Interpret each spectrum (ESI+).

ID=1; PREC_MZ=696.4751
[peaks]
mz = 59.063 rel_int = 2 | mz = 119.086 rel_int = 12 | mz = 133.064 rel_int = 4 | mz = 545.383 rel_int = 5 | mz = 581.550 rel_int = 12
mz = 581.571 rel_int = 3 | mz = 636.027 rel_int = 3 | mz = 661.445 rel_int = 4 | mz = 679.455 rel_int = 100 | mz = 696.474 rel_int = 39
Neutral losses: NH3 to 679.455. Fragments with one fitting formula: 119.086 C9H11+. Retention time: 5.7 min.

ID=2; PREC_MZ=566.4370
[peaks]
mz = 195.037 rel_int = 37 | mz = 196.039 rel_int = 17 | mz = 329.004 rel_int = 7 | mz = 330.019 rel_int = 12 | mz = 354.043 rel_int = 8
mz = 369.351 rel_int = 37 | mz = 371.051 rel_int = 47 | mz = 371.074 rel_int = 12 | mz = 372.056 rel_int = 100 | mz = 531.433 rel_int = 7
Tentative composition C33H60NO6+. This scan alone may not settle the call. Much of the strong signal is not assigned to this ion. Retention time: 4.3 min.

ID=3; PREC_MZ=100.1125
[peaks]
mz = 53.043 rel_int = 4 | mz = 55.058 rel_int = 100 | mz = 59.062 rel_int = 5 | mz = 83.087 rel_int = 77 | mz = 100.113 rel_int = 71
The ion is C6H14N+. Retention time: 5.2 min.

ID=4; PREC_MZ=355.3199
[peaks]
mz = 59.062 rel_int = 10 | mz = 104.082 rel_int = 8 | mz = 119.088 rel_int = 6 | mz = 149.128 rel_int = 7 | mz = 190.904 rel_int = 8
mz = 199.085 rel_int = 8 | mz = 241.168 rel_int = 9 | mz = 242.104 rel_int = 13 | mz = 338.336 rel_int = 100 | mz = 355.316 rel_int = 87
Fragments with one fitting formula: 149.128 C6H17N2O2+, 104.082 C3H10N3O+. Retention time: 4.3 min.

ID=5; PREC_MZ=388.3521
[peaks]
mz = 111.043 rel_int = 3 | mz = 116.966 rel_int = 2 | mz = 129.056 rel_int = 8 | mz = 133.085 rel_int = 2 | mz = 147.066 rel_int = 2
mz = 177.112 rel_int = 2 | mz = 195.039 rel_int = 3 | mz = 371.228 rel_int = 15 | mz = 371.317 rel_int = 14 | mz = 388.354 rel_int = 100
Tentative composition C24H47NNaO+. Another ion of the same compound would help confirm this. Retention time: 5.5 min.

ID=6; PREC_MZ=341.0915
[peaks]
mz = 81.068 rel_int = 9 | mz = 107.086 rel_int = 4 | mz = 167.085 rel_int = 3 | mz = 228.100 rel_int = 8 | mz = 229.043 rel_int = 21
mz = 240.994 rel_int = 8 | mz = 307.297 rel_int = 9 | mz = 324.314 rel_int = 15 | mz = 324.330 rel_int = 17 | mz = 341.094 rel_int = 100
Tentative composition C19H18O4P+. This scan alone may not settle the call. Retention time: 4.1 min.

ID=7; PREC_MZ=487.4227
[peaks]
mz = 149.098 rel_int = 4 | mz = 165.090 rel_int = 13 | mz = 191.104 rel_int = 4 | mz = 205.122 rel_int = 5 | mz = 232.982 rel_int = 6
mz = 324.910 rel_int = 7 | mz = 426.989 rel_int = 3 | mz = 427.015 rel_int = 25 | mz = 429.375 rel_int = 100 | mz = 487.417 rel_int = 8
Ranked ion formulas (unconfirmed): C31H55N2O2+ 0.26. Retention time: 5.7 min.

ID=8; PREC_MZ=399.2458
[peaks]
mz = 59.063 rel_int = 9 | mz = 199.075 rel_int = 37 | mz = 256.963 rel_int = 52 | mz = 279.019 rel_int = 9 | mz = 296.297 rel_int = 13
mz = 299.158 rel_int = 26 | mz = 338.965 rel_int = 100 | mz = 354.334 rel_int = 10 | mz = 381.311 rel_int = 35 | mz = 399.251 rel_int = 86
Tentative composition C18H40O7P+. This scan alone may not settle the call. Much of the strong signal is not assigned to this ion. Retention time: 4.1 min.

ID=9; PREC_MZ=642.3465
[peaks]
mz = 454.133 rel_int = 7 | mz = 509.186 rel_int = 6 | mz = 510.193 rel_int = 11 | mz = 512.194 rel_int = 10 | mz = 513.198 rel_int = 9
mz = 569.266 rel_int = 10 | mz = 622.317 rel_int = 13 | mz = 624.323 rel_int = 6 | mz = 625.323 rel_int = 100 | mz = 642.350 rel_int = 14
Ranked ion formulas (unconfirmed): C36H47F3N3O4+ 0.10. Neutral losses: NH3 to 625.323. Retention time: 4.9 min.

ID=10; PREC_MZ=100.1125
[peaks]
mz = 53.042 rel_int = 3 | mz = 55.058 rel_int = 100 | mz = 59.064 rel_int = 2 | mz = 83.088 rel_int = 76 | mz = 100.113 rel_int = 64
The ion is C6H14N+. Retention time: 4.2 min.

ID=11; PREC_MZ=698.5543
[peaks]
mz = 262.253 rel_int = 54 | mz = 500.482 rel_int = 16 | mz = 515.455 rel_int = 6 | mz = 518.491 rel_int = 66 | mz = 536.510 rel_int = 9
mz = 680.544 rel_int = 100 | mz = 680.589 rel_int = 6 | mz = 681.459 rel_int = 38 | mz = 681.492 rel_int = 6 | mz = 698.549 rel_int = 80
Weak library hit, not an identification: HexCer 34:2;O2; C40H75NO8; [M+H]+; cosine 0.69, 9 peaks. Neutral losses: H2O to 680.544. Retention time: 5.7 min.

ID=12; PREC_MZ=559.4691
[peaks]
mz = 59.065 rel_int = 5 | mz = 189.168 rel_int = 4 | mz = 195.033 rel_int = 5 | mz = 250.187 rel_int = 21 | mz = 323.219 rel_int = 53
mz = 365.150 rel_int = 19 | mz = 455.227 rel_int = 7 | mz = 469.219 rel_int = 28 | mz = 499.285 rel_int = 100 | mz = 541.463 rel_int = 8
The ion is C36H63O4+. Another ion of the same compound would help confirm this. Retention time: 4.1 min.

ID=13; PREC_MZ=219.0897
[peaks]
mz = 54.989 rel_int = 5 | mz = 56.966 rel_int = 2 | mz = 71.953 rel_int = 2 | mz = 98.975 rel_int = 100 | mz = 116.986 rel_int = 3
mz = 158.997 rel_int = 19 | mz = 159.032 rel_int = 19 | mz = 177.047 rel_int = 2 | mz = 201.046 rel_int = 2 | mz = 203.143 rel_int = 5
Likely metal adduct ion. Retention time: 4.4 min.

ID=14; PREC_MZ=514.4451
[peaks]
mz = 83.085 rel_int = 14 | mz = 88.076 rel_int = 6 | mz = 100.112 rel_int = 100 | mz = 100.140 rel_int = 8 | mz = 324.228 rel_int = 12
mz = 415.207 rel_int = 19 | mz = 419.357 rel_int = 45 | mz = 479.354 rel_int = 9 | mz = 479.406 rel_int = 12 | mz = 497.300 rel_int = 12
Fragments with one fitting formula: 100.112 C6H14N+, 88.076 C4H10NO+, 83.085 C6H11+. Retention time: 4.5 min.

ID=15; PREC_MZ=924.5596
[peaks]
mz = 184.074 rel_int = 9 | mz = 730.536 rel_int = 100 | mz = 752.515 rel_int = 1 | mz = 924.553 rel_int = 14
Tentative composition C47H84NNaO13P+. Another ion of the same compound would help confirm this. Retention time: 5.7 min.

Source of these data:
Organism: Homo sapiens
Material: fasted plasma
Clinical group: healthy control
Method: positive mode QTOF
Dataset: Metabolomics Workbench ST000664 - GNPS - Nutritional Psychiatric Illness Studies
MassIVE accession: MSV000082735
